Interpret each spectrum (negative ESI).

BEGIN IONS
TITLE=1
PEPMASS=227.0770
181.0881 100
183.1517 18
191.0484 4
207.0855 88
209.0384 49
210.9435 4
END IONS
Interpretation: Ion formula probably C7H15O8-. Another ion of the same compound would help confirm this. Much of the strong signal is not assigned to this ion. It comes off at 88.6 min. Energy setting: 35.

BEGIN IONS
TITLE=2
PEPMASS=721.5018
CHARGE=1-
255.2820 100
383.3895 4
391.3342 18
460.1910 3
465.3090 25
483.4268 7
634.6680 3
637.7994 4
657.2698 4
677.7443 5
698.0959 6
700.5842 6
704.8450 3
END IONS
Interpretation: Ion formula probably C38H74O10P-. This scan alone may not settle the call. Much of the strong signal is not assigned to this ion. It comes off at 89.5 min. Energy setting: 35.

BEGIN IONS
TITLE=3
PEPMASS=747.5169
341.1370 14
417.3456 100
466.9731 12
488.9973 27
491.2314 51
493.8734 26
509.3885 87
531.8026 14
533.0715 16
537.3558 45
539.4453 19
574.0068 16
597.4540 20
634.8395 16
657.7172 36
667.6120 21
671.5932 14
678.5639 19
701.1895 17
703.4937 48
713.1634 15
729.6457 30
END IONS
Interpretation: Ion formula probably C40H76O10P-. This scan alone may not settle the call. The spectrum may be mixed. It comes off at 90.1 min. Energy setting: 35.

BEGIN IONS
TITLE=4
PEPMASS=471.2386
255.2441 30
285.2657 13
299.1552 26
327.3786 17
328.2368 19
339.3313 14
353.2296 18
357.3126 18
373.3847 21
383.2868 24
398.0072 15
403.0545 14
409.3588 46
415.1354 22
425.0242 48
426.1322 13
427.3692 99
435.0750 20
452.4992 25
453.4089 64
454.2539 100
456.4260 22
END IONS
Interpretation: Ion formula probably C27H35O7-. Much of the strong signal is not assigned to this ion. It comes off at 90.6 min. Energy setting: 35.

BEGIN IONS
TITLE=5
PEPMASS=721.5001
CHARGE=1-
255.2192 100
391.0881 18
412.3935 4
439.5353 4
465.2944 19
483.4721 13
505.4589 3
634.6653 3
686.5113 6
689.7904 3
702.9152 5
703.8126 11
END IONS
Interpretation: Ion formula probably C38H74O10P-. This scan alone may not settle the call. Much of the strong signal is not assigned to this ion. It comes off at 90.8 min. Energy setting: 35.

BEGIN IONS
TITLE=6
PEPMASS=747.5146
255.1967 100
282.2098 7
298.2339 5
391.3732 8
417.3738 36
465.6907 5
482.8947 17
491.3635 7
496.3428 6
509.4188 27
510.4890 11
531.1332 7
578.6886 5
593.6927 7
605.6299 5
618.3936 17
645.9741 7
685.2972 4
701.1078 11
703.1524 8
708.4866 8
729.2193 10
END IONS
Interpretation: Candidate ion formulas, none certain: C42H71N2O9- (score 0.16, explains 52%). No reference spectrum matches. The spectrum may be mixed. It comes off at 91.1 min. Energy setting: 35.

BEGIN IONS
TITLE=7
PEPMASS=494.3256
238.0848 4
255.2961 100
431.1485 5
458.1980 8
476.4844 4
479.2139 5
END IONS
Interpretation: Ion formula probably C24H49NO7P-. Much of the strong signal is not assigned to this ion. The spectrum may be mixed. It comes off at 91.6 min. Energy setting: 35.

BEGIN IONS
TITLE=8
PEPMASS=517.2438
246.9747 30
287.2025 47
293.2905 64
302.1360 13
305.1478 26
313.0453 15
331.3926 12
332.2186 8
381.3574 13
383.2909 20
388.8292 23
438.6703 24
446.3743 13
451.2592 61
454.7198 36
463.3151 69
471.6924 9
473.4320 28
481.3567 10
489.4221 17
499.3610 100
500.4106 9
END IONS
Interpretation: Ion formula probably C28H37O9-. Another ion of the same compound would help confirm this. Much of the strong signal is not assigned to this ion. The spectrum may be mixed. It comes off at 91.6 min. Energy setting: 35.

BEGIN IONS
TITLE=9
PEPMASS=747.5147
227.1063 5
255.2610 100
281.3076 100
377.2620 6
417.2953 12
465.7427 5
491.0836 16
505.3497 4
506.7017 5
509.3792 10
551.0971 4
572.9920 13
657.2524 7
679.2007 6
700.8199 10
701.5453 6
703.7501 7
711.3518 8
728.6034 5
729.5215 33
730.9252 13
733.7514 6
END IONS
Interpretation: Ion formula probably C40H76O10P-. This scan alone may not settle the call. Much of the strong signal is not assigned to this ion. The spectrum may be mixed. It comes off at 91.9 min. Energy setting: 35.

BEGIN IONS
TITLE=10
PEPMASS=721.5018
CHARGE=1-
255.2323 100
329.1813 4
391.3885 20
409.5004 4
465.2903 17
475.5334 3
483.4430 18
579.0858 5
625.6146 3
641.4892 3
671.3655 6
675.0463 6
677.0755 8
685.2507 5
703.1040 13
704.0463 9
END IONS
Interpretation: Ion formula probably C38H74O10P-. It comes off at 92.4 min. Energy setting: 35.
Annotated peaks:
  m/z 483.4430 C30H59O4-
  m/z 255.2323 C16H31O2-

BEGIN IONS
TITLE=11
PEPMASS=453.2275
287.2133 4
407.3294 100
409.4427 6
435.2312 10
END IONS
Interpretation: Ion formula probably C27H33O6-. Another ion of the same compound would help confirm this. Much of the strong signal is not assigned to this ion. The spectrum may be mixed. It comes off at 92.8 min. Energy setting: 35.

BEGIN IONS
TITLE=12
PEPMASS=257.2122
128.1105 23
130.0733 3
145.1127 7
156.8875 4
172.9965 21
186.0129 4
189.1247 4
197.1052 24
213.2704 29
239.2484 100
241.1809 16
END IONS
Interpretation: Ion formula probably C15H29O3-. Much of the strong signal is not assigned to this ion. It comes off at 92.8 min. Energy setting: 35.

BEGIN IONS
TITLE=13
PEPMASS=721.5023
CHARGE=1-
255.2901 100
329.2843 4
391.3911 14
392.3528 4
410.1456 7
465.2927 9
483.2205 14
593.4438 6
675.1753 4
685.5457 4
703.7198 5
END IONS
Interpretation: Ion formula probably C38H74O10P-. Much of the strong signal is not assigned to this ion. It comes off at 93.4 min. Energy setting: 35.

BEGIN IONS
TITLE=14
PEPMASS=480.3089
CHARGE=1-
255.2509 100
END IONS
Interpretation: Ion formula probably C23H47NO7P-. Another ion of the same compound would help confirm this. Much of the strong signal is not assigned to this ion. It comes off at 93.8 min. Energy setting: 35.

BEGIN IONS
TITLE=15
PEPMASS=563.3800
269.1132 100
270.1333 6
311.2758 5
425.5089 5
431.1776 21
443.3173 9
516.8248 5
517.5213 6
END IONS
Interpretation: Candidate ion formulas, none certain: C30H51N4O6- (score 0.09, explains 44%). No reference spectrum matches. The spectrum may be mixed. It comes off at 94.2 min. Energy setting: 35.

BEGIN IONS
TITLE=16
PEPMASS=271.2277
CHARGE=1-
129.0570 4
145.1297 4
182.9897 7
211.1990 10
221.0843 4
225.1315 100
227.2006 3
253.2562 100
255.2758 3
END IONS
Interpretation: Ion formula probably C16H31O3-. Much of the strong signal is not assigned to this ion. It comes off at 94.3 min. Energy setting: 35.

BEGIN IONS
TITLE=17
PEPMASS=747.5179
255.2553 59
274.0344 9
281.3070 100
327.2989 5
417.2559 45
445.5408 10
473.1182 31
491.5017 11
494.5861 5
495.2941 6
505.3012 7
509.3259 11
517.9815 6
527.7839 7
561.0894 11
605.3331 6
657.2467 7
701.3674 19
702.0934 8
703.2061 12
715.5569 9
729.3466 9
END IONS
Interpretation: Ion formula probably C40H76O10P-. Much of the strong signal is not assigned to this ion. The spectrum may be mixed. It comes off at 94.4 min. Energy setting: 35.

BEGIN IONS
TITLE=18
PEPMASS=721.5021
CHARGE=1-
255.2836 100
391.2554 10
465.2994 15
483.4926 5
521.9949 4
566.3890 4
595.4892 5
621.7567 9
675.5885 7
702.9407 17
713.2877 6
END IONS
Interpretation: Ion formula probably C38H74O10P-. Much of the strong signal is not assigned to this ion. It comes off at 94.9 min. Energy setting: 35.

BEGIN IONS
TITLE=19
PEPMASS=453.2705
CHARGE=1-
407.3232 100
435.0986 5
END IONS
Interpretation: Ion formula probably C22H37N4O6-. This scan alone may not settle the call. Much of the strong signal is not assigned to this ion. It comes off at 95.1 min. Energy setting: 35.

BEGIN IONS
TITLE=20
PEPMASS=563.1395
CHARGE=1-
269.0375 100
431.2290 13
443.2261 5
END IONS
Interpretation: The ion is C26H27O14-. This scan alone may not settle the call. The spectrum may be mixed. It comes off at 95.2 min. Energy setting: 35.

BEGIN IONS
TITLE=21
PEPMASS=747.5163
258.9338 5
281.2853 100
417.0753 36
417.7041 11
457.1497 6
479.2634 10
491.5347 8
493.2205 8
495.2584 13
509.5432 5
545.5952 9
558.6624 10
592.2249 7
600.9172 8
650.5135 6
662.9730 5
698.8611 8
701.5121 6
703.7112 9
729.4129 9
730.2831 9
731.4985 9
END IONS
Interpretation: Ion formula probably C40H76O10P-. Estimated probability 0.57. The spectrum may be mixed. It comes off at 95.2 min. Energy setting: 35.
Annotated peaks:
  m/z 701.5121 C39H74O8P-
  m/z 493.2205 C22H38O10P-
  m/z 281.2853 C19H37O-

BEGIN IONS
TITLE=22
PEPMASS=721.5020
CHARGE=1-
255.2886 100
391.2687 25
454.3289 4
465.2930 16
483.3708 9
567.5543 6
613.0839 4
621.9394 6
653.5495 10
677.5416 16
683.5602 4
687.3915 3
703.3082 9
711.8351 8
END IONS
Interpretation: Ion formula probably C38H74O10P-. Much of the strong signal is not assigned to this ion. It comes off at 95.7 min. Energy setting: 35.

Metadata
Listed for the study as a whole: Petroselinum crispum, blank sample
Instrument: LTQ-FT (Thermo Fisher Scientific)
Run details: cultivar: Paramount; treatment: cultivation shelf grown; tissue: root
Dataset: LC-MS analysis of parsley
Repository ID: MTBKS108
